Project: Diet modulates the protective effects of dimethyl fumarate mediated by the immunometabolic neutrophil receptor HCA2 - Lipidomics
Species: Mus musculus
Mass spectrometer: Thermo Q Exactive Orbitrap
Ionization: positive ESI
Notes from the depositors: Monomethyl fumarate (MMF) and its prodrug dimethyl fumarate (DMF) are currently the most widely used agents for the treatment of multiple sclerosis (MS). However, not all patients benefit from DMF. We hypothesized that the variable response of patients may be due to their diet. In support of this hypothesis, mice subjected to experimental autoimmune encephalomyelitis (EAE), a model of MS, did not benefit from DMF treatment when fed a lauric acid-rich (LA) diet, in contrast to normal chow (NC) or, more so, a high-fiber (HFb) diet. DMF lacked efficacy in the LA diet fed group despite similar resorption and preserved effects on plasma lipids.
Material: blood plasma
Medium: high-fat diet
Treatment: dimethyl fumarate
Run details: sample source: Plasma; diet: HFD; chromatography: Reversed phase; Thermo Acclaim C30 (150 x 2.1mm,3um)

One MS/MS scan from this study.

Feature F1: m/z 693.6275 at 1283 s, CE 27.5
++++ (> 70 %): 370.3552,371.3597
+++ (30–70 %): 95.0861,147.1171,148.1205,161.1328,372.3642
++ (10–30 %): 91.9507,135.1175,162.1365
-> By mass alone: 135.1175 C10H15+, 95.0861 C7H11+.
